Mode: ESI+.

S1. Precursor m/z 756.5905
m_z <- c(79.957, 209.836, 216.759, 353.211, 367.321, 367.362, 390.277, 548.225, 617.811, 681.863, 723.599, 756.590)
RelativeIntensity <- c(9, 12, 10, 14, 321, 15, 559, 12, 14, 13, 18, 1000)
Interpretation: Tentative composition C43H83NO7P+. Likely class: Glycerophospholipids. Estimated probability 0.82. Retention time: 1429 s.
Assigned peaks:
- 756.590 = C43H83NO7P+ (precursor)
- 367.321 = C23H43O3+

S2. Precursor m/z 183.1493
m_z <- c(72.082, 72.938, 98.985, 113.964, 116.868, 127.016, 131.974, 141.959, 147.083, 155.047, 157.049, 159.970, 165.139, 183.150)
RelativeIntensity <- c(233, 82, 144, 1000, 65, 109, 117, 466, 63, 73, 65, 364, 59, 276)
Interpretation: Ion C10H19N2O+, likely [M+H]+ of C10H18N2O; structure open. Some main peaks are unassigned, so the spectrum may be mixed. Retention time: 1451 s.

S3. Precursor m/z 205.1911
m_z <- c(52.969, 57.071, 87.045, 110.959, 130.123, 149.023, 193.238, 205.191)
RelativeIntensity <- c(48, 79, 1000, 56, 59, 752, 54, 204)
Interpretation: Tentative composition C10H25N2O2+. Another ion of the same compound would help confirm this. Estimated probability 0.78. Retention time: 1427 s.
Assigned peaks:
- 205.191 = C10H25N2O2+ (precursor)
- 130.123 = C7H16NO+ (loss of C3H9NO)
- 87.045 = C4H7O2+ (loss of C6H18N2)
- 57.071 = C4H9+ (loss of C6H16N2O2)

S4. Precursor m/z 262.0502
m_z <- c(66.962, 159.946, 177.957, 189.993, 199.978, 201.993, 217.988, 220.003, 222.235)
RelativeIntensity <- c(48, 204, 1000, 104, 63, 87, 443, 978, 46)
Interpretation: Reads as inorganic or metal-containing ion. Estimated probability 0.80. Retention time: 1418 s.

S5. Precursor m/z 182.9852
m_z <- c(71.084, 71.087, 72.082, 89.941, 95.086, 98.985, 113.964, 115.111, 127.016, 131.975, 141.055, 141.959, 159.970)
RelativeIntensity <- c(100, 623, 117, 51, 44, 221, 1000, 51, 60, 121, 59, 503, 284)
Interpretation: Reads as inorganic or metal-containing ion. A better scan would help confirm this. Estimated probability 0.76. Retention time: 1455 s.

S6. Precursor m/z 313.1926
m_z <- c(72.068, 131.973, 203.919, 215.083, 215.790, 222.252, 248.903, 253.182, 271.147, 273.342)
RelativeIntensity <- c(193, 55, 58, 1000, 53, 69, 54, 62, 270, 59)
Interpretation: Tentative composition C19H25N2O2+. A better scan would help confirm this. Estimated probability 0.63. Retention time: 1403 s.
Assigned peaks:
- 271.147 = C16H19N2O2+ (loss of C3H6)
- 215.083 = C12H11N2O2+ (loss of C7H14)

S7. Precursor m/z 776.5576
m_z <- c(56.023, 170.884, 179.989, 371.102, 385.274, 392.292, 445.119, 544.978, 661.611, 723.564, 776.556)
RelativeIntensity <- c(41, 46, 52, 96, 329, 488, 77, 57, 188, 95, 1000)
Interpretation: Tentative composition C45H79NO7P+. Likely class: Glycerophospholipids. A better scan would help confirm this. Estimated probability 0.86. Retention time: 1420 s.

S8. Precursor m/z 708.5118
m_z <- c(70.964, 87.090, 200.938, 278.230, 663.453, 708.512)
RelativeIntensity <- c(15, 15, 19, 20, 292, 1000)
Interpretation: Precursor loses C2H7N to 663.453. Fragments with one fitting formula: 87.090 C4H11N2+. Retention time: 1415 s.

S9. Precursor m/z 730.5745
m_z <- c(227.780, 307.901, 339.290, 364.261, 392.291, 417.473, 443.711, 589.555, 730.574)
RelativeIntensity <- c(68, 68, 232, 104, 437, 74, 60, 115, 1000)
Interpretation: Ion C41H81NO7P+, likely [M+H]+ of C41H80NO7P; structure open. Estimated probability 0.94. Retention time: 1473 s.
Assigned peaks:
- 730.574 = C41H81NO7P+ (precursor)
- 589.555 = C39H73O3+ (loss of C2H8NO4P)
- 392.291 = C20H43NO4P+
- 364.261 = C18H39NO4P+
- 339.290 = C21H39O3+

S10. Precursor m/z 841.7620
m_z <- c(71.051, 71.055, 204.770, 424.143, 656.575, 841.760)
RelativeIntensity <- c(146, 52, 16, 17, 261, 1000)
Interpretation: Tentative composition C53H102NaO5+. Retention time: 1436 s.

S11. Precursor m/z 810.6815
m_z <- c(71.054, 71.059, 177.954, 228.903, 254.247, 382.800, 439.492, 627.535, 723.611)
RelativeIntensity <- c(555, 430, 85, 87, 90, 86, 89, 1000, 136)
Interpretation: Tentative composition C48H92NO8+. Some main peaks are unassigned, so the spectrum may be mixed. Retention time: 1402 s.

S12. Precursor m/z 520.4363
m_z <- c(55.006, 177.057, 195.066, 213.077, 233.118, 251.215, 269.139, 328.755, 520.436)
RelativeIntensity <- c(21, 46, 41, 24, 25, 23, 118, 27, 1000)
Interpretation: Composition C32H58NO4+; not identified further. A better scan would help confirm this. Retention time: 1444 s.

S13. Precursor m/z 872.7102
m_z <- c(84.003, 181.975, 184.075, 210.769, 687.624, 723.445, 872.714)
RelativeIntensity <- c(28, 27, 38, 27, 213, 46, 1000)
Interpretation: Tentative composition C50H99NO8P+. Estimated probability 0.63. Retention time: 1457 s.
Assigned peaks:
- 872.714 = C50H99NO8P+ (precursor)
- 687.624 = C45H83O4+ (loss of C5H16NO4P)

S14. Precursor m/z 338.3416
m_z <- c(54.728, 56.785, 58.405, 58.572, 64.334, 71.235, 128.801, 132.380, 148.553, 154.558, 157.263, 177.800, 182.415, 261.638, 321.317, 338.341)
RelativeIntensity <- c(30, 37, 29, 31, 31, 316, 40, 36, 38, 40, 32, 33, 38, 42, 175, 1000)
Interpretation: Composition C22H44NO+; not identified further. A better scan would help confirm this. Retention time: 1476 s.

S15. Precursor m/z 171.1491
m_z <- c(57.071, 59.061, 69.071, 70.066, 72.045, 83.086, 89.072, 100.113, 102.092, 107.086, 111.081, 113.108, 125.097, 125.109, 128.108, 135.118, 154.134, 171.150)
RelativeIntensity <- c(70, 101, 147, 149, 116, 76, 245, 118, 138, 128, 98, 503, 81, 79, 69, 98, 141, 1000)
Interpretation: Ion C9H19N2O+, likely [M+H]+ of C9H18N2O; structure open. Estimated probability 0.82. Retention time: 1466 s.
Assigned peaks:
- 171.150 = C9H19N2O+ (precursor)
- 128.108 = C7H14NO+ (loss of C2H5N)
- 125.109 = C7H13N2+ (loss of C2H6O)
- 125.097 = C8H13O+ (loss of CH6N2)
- 113.108 = C6H13N2+ (loss of C3H6O)
- 111.081 = C7H11O+ (loss of C2H8N2)
- 107.086 = C8H11+ (loss of CH8N2O)
- 102.092 = C5H12NO+ (loss of C4H7N)
- 100.113 = C6H14N+ (loss of C3H5NO)
- 89.072 = C3H9N2O+ (loss of C6H10)
- 83.086 = C6H11+ (loss of C3H8N2O)
- 72.045 = C3H6NO+ (loss of C6H13N)
- 70.066 = C4H8N+ (loss of C5H11NO)
- 69.071 = C5H9+ (loss of C4H10N2O)
- 59.061 = C2H7N2+ (loss of C7H12O)
- 57.071 = C4H9+ (loss of C5H10N2O)

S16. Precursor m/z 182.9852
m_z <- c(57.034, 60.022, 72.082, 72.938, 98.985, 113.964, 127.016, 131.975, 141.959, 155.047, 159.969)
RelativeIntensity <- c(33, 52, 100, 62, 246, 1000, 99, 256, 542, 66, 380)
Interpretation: Probably not a sample metabolite as such: iron adduct ion, FeC5H7N2O2+. Estimated probability 0.93. Retention time: 1429 s.

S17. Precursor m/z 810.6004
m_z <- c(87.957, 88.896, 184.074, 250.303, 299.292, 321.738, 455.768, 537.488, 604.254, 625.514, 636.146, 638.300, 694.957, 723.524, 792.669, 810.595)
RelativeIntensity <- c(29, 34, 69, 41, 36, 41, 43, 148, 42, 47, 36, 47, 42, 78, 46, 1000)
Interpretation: Ion C46H85NO8P+, likely [M+H]+ of C46H84NO8P; structure open. Retention time: 1408 s.

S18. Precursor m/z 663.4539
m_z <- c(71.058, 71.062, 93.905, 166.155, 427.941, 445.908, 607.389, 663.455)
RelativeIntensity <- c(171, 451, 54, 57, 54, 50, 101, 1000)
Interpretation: Composition C42H64O4P+; not identified further. A better scan would help confirm this. Retention time: 1458 s.

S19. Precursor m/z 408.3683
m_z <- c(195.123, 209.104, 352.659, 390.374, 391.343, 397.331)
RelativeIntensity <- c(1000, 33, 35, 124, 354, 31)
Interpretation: Tentative composition C22H50NO5+. Estimated probability 0.62. Retention time: 1484 s.
Assigned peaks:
- 391.343 = C22H47O5+ (loss of NH3)
- 195.123 = C8H19O5+
Chance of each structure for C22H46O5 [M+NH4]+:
- 2-[2-[2-(2-tetradecoxyethoxy)ethoxy]ethoxy]ethanol, CCCCCCCCCCCCCCOCCOCCOCCOCCO (42%)
- something else (58%)

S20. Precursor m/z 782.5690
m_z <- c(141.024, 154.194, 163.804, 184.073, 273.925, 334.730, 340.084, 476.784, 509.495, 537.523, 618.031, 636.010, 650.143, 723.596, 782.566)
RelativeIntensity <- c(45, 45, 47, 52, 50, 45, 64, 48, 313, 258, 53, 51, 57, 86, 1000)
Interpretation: Ion C44H81NO8P+, likely [M+H]+ of C44H80NO8P; structure open. Estimated probability 0.79. Retention time: 1412 s.
Assigned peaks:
- 782.566 = C44H81NO8P+ (precursor)
- 537.523 = C35H69O3+
- 509.495 = C33H65O3+
- 184.073 = C5H15NO4P+

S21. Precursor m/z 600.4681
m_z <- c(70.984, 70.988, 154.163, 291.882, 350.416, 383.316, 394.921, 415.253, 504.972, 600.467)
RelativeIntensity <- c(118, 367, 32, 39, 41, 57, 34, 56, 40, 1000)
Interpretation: Composition C30H66NO10+; not identified further. A better scan would help confirm this. Retention time: 1450 s.

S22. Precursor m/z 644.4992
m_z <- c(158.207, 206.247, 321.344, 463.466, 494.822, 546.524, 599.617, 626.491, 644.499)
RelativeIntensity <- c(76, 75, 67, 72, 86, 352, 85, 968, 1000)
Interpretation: Probably CerP 36:2;O2, C36H70NO6P, as [M+H]+. A better scan would help confirm this. Estimated probability 0.76. Retention time: 1468 s.
Assigned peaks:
- 644.499 = C36H71NO6P+ (precursor)
- 626.491 = C36H69NO5P+ (loss of H2O)
- 546.524 = C36H68NO2+ (loss of H3PO4)

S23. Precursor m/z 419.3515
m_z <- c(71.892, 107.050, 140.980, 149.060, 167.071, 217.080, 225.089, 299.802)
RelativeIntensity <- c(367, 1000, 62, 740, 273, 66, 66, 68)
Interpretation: [M+H]+ of C27H46O3; a weak lead is octadecyl 3-(4-hydroxyphenyl)propanoate, CCCCCCCCCCCCCCCCCCOC(=O)CCc1ccc(O)cc1 or something close to it. Estimated probability 0.51. Retention time: 1417 s.
Assigned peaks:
- 167.071 = C9H11O3+
- 149.060 = C9H9O2+
- 107.050 = C7H7O+
Chance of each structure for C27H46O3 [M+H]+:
- octadecyl 3-(4-hydroxyphenyl)propanoate, CCCCCCCCCCCCCCCCCCOC(=O)CCc1ccc(O)cc1 (22%)
- octadecyl 3-(2-hydroxyphenyl)propanoate, CCCCCCCCCCCCCCCCCCOC(=O)CCc1ccccc1O (22%)
- something else (56%)

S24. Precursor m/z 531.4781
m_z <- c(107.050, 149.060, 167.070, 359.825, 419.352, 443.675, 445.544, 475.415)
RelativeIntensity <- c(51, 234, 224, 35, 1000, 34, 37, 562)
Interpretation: [M+H]+ of C35H62O3; probably Irganox 1076, CCCCCCCCCCCCCCCCCCOC(=O)CCc1cc(C(C)(C)C)c(O)c(C(C)(C)C)c1 or a near isomer. Likely class: Fatty Acyls. Estimated probability 0.89. Retention time: 1470 s.
Assigned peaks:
- 475.415 = C31H55O3+ (loss of C4H8)
- 419.352 = C27H47O3+ (loss of C8H16)
- 167.070 = C9H11O3+
- 149.060 = C9H9O2+
- 107.050 = C7H7O+
Chance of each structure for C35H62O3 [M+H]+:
- Irganox 1076, CCCCCCCCCCCCCCCCCCOC(=O)CCc1cc(C(C)(C)C)c(O)c(C(C)(C)C)c1 (38%)
- something else (62%)

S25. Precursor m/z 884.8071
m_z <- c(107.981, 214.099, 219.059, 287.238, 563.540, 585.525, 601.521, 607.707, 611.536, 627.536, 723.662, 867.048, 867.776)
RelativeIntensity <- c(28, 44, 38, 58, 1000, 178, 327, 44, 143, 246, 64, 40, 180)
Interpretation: Tentative composition C57H106NO5+. Retention time: 1411 s.
Assigned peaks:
- 867.776 = C57H103O5+ (loss of NH3)
- 723.662 = C49H87O3+ (loss of C8H19NO2)
- 627.536 = C41H71O4+
- 611.536 = C41H71O3+
- 601.521 = C39H69O4+
- 585.525 = C39H69O3+
- 563.540 = C37H71O3+
- 287.238 = C20H31O+

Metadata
Sample origin: Mus musculus
MS platform: Q Exactive
Extract: chloroform lipid extract, 3x diluted
Material: whole brain
Genotype: wild type
Dataset: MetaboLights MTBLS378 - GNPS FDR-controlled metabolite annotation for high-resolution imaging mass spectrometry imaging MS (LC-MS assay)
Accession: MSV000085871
